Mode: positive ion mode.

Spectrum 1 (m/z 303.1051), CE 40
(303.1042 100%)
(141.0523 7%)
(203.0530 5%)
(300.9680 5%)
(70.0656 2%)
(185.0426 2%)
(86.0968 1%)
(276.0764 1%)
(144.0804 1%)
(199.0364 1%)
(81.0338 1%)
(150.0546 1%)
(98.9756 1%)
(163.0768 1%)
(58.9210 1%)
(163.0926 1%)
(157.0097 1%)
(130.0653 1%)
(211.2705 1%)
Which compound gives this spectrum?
Neutral losses: C6H10O5 to 141.0523. Low-mass fragments fit 86.0968 C5H12N+, 81.0338 C5H5O+, 70.0656 C4H8N+. Commonly read as 86.0968 (leucine or isoleucine immonium), 70.0656 (proline immonium), though other structures fit. tR 302 s.

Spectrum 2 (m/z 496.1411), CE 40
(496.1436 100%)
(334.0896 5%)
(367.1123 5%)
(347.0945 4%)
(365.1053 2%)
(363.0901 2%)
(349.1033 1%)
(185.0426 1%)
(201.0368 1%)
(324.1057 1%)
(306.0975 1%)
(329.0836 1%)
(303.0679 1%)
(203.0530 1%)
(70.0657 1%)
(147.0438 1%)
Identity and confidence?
Neutral losses: C6H10O5 to 334.0896. Ion C20H27NNaO12+, likely [M+Na]+ of C20H27NO12; structure open. Likely class: Organooxygen compounds. (p = 0.83). tR 303 s.

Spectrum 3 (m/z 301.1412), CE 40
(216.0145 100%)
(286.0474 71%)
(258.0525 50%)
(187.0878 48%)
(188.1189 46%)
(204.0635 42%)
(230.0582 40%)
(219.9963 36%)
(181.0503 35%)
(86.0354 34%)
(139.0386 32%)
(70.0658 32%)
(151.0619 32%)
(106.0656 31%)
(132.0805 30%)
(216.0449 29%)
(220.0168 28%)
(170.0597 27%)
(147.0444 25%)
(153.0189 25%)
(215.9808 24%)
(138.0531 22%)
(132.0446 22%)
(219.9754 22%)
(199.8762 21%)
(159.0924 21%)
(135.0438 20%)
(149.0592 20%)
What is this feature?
Low-mass fragments fit 151.0619 C6H7N4O+, 106.0656 C7H8N+, 70.0658 C4H8N+. Commonly read as 70.0658 (proline immonium), though other structures fit. The spectrum may be mixed. tR 303 s.

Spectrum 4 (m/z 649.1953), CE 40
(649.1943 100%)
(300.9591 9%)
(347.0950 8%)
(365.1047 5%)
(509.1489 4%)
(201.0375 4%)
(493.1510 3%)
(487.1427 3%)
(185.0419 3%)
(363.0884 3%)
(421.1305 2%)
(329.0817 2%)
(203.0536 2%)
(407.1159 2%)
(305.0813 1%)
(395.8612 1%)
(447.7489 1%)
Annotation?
Neutral losses: C6H10O5 to 487.1427. Tentatively COc1cc(OC2OC(COC3OC(COC4OC(CO)C(O)C(O)C4O)C(O)C(O)C3O)C(O)C(O)C2O)ccc1O or a related isomer (C25H38O18, [M+Na]+). (p = 0.52). tR 303 s.

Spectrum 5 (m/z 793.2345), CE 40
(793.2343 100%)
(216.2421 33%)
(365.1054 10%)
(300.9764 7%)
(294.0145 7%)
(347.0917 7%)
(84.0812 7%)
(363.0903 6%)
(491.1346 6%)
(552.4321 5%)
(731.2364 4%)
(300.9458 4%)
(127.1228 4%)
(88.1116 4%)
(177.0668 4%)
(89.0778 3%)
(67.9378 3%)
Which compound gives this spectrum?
Low-mass fragments fit 127.1228 C7H15N2+, 88.1116 C5H14N+, 84.0812 C5H10N+. Commonly read as 84.0812 (lysine or pipecolate immonium), though other structures fit. tR 303 s.

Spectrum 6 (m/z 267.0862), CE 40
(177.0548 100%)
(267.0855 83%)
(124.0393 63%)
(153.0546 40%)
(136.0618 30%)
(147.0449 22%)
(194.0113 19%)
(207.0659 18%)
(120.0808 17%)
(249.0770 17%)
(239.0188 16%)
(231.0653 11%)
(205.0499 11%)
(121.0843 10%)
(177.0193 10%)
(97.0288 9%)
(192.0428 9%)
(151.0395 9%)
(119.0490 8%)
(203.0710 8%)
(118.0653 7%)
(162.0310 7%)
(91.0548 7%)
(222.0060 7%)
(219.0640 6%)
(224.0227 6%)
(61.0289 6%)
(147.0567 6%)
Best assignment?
Neutral losses: H2O to 249.0770, 2 H2O to 231.0653, C2H4O2 to 207.0659. Low-mass fragments fit 120.0808 C8H10N+, 118.0653 C8H8N+, 97.0288 C5H5O2+. Commonly read as 120.0808 (phenylalanine immonium), though other structures fit. tR 303 s.

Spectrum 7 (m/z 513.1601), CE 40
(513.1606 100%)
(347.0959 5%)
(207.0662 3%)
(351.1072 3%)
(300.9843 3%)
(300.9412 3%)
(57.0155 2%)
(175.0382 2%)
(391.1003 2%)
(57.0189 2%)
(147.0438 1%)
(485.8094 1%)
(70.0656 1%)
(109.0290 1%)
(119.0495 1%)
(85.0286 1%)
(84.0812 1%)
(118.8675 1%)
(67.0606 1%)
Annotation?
Neutral losses: C6H10O5 to 351.1072. Low-mass fragments fit 109.0290 C6H5O2+, 85.0286 C4H5O2+, 70.0656 C4H8N+. Commonly read as 70.0656 (proline immonium), though other structures fit. tR 304 s.

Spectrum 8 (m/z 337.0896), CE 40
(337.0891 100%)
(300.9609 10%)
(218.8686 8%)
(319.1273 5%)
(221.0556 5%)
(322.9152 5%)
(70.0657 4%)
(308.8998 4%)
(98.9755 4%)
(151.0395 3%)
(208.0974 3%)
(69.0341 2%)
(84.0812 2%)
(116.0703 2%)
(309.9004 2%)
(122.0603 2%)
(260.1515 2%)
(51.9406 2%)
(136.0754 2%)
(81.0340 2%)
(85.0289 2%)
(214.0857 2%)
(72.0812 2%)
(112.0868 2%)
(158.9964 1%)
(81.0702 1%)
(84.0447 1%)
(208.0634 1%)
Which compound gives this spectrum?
Low-mass fragments fit 84.0812 C5H10N+, 70.0657 C4H8N+, 69.0341 C4H5O+. Commonly read as 84.0812 (lysine or pipecolate immonium), 70.0657 (proline immonium), though other structures fit. tR 304 s.

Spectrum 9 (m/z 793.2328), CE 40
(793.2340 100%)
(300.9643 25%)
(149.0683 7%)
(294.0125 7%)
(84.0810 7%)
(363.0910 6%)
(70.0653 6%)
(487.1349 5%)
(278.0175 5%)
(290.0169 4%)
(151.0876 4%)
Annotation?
Low-mass fragments fit 151.0876 C8H11N2O+, 84.0810 C5H10N+, 70.0653 C4H8N+. Commonly read as 84.0810 (lysine or pipecolate immonium), 70.0653 (proline immonium), though other structures fit. tR 304 s.

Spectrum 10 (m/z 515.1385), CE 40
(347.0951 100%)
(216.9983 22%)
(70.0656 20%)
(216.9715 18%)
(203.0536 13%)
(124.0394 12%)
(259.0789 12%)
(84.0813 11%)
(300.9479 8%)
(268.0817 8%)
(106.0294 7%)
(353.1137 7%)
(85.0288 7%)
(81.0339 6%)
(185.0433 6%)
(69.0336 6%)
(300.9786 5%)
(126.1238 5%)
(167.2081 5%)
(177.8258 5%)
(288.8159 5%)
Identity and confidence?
Low-mass fragments fit 85.0288 C4H5O2+, 84.0813 C5H10N+, 70.0656 C4H8N+. Commonly read as 70.0656 (proline immonium), though other structures fit. The spectrum may be mixed. tR 304 s.

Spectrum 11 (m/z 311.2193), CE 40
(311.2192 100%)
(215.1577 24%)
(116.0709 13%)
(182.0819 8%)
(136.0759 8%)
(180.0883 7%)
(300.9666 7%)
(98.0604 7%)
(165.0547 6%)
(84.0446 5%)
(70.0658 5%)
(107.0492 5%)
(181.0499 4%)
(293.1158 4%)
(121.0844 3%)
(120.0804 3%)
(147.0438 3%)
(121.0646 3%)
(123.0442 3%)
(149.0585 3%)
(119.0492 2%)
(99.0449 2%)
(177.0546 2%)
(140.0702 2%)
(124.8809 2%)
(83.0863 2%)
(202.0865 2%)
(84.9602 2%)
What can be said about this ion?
Low-mass fragments fit 98.0604 C5H8NO+, 84.0446 C4H6NO+, 70.0658 C4H8N+. Commonly read as 84.0446 (glutamate or glutamine fragment), 70.0658 (proline immonium), though other structures fit. tR 305 s.

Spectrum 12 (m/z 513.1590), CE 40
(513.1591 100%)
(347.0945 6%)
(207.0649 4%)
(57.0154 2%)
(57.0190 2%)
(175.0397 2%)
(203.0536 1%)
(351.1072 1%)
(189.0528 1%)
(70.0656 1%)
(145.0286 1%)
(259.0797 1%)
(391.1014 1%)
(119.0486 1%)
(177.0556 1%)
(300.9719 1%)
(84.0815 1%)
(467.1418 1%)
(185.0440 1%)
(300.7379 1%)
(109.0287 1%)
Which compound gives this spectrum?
Neutral losses: C6H10O5 to 351.1072, C12H20O10 to 189.0528. Low-mass fragments fit 109.0287 C6H5O2+, 84.0815 C5H10N+, 70.0656 C4H8N+. Commonly read as 70.0656 (proline immonium), though other structures fit. tR 306 s.

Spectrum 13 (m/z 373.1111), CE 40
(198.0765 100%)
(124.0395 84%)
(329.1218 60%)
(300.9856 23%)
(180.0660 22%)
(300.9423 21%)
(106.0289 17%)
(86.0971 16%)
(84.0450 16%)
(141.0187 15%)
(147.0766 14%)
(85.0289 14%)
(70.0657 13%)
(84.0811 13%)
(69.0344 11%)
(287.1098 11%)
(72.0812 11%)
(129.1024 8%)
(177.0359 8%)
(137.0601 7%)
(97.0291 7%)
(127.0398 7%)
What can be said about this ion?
Neutral losses: CO2 to 329.1218. Low-mass fragments fit 124.0395 C6H6NO2+, 86.0971 C5H12N+, 84.0450 C4H6NO+. Commonly read as 86.0971 (leucine or isoleucine immonium), 84.0450 (glutamate or glutamine fragment), though other structures fit. tR 306 s.

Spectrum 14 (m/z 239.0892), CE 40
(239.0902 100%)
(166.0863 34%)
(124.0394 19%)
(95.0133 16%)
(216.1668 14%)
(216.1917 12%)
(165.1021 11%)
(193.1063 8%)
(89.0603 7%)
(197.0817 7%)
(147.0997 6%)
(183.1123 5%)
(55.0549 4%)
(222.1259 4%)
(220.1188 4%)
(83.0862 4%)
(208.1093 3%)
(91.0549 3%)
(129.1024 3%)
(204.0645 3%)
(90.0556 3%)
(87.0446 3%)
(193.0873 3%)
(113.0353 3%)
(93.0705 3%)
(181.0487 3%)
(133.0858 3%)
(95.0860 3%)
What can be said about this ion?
Ion formula probably C10H16NaO5+. This spectrum alone may not be enough to confirm it. The spectrum may be mixed. tR 306 s.

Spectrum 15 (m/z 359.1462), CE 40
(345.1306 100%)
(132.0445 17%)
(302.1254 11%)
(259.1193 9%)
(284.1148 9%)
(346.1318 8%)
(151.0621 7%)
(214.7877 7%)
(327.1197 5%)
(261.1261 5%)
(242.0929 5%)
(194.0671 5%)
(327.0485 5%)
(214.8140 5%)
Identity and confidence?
Tentative formulas, best first: C16H27N2O3S2+, score 0.09. The spectrum may be mixed. tR 307 s.

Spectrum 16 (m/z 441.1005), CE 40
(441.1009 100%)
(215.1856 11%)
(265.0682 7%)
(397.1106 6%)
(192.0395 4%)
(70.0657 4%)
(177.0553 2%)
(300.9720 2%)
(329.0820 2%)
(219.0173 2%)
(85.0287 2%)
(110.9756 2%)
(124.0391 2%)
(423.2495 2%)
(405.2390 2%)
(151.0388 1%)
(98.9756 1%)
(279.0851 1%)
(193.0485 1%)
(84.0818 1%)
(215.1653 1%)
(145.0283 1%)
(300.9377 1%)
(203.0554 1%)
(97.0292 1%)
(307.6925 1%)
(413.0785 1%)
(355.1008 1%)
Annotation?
Neutral losses: CO2 to 397.1106, C6H8O6 to 265.0682. Low-mass fragments fit 85.0287 C4H5O2+, 84.0818 C5H10N+, 70.0657 C4H8N+. Commonly read as 70.0657 (proline immonium), though other structures fit. tR 307 s.

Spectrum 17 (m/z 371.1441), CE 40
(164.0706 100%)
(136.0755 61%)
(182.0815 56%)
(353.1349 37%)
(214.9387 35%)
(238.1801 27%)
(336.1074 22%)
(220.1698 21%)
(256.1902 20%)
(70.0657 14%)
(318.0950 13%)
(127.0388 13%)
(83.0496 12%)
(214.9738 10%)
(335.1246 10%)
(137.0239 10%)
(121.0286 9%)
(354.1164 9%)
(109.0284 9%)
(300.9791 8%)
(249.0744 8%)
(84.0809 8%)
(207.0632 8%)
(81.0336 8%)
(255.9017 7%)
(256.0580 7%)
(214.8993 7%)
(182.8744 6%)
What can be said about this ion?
Neutral losses: H2O to 353.1349, H2O + NH3 to 336.1074. Ion formula probably C16H23N2O8+. (p = 0.78). tR 307 s.

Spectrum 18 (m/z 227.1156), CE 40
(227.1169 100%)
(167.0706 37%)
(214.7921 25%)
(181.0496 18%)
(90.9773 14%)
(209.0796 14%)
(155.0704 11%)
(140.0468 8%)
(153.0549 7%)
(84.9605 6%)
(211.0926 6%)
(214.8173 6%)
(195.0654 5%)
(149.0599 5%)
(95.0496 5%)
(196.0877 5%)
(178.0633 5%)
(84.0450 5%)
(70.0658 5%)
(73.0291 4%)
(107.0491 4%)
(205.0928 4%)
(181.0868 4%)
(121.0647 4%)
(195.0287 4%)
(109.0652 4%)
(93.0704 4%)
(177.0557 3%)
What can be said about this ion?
Low-mass fragments fit 153.0549 C8H9O3+, 95.0496 C6H7O+, 84.0450 C4H6NO+. The spectrum may be mixed. tR 308 s.

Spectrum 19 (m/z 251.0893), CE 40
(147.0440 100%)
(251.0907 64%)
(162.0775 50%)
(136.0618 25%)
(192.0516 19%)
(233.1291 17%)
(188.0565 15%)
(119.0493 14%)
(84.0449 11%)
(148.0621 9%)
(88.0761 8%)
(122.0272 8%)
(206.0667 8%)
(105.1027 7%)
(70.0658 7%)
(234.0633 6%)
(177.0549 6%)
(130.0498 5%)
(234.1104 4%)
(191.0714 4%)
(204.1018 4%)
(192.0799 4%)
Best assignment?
Low-mass fragments fit 148.0621 C6H6N5+, 88.0761 C4H10NO+, 84.0449 C4H6NO+. The spectrum may be mixed. tR 309 s.

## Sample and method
Species: Triticum aestivum
Mass spectrometer: Thermo Q Exactive HF-X Orbitrap
Strain: Zhengmai 7698
Extract: 80% methanol
Material: grain
Method: positive polarity, C18
Sample: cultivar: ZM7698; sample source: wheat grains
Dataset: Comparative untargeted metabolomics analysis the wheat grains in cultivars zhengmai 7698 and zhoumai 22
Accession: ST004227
